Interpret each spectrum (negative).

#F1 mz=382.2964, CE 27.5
59.014 100 C2H3O2-
What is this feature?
C22H40NO4-; most likely C22H41NO4 as [M-H]-. No structure assigned.

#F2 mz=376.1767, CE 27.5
59.014 5 C2H3O2-
68.998 63 C3HO2-
96.993 61 C4HO3-
230.155 47 C15H20NO-
231.159 4
232.170 3 C15H22NO-
259.086 3
316.155 18 C18H22NO4-
376.177 100 C20H26NO6- precursor
Which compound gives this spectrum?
Tentative composition C20H26NO6-.

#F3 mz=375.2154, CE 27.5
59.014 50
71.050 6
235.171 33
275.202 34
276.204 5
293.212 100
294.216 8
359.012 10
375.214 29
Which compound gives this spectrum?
Small ions: 71.050 C4H7O-, 59.014 C2H3O2-. Formula: undetermined. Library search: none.

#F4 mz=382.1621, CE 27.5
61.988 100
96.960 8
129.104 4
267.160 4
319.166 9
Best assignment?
Tentative formulas, best first: C17H24N3O7- 0.88. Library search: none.

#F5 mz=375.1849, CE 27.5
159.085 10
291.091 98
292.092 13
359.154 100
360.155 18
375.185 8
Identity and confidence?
Tentative formulas, best first: C18H31O6S- 0.25. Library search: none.

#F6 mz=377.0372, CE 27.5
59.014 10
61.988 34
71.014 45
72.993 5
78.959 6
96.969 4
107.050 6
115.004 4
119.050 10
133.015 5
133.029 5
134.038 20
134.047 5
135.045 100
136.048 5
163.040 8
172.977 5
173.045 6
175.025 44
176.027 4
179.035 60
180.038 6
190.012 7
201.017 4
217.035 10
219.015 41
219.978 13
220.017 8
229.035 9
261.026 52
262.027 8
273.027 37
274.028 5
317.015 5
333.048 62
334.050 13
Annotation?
Mass differences fit CO2 to 333.048. Small ions: 119.050 C8H7O-, 107.050 C7H7O-, 71.014 C3H3O2-, 59.014 C2H3O2-. Tentative formulas, best first: C14H9N4O9- 0.31. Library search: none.

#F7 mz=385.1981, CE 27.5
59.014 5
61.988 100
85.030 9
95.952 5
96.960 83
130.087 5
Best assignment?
Small ions: 130.087 C6H12NO2-, 85.030 C4H5O2-, 59.014 C2H3O2-. Formula: undetermined. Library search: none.

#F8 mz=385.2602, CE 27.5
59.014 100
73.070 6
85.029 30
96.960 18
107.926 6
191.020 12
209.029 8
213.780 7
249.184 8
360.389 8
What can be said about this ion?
Tentative formulas, best first: C21H37O6- 0.54. If C21H37O6-: assigned ions: 85.029 C4H5O2-, 59.014 C2H3O2-. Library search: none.

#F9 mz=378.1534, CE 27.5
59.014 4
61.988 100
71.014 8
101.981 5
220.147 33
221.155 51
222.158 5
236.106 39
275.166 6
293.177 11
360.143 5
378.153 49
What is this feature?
Small ions: 71.014 C3H3O2-. Formula: undetermined. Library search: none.

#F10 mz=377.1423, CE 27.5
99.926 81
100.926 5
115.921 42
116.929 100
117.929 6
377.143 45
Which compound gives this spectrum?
Probably not a sample metabolite as such: iron adduct ion, FeC16H32NO3Cl-.

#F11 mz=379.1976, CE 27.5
59.014 100 C2H3O2-
96.960 5
Annotation?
Tentative composition C17H31O9-.

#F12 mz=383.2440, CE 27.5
59.014 100 C2H3O2-
70.503 5
71.366 5
71.370 10
74.148 5
105.352 4
109.864 5
127.010 5
152.714 5
231.566 5
What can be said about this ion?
C21H35O6-; most likely C21H36O6 as [M-H]-. No structure assigned.

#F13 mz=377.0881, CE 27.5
59.014 14 C2H3O2-
71.014 27 C3H3O2-
72.993 4 C2HO3-
115.004 55 C4H3O4-
133.014 100 C4H5O5-
133.029 13 C8H5O2-
135.046 7 C8H7O2-
146.061 5
159.045 10 C10H7O2-
161.025 29 C9H5O3-
179.035 5 C9H7O4-
188.048 25 C11H8O3-•
199.077 5 C13H11O2-
217.087 88 C13H13O3-
218.091 7
227.035 4 C13H7O4-
255.030 5
261.077 23 C14H13O5-
283.025 6
285.041 38 C15H9O6-
286.044 8
318.099 4
377.086 9 C18H17O9- precursor
Annotation?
Tentative composition C18H17O9-.

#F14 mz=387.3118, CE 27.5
59.014 100 C2H3O2-
What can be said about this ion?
Tentative composition C22H43O5-.

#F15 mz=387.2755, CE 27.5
59.014 100 C2H3O2-
61.988 9
63.977 5
70.083 20
127.867 5
152.039 5
165.097 5
339.684 5
What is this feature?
Tentative composition C21H39O6-.

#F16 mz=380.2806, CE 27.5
59.014 100 C2H3O2-
What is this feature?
Tentative composition C22H38NO4-.

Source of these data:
Study organism: Raphanus sativus
MS platform: Q Exactive
Title: Reference metabolome of Raphanus sativus, several tissues, redundant spectra removed
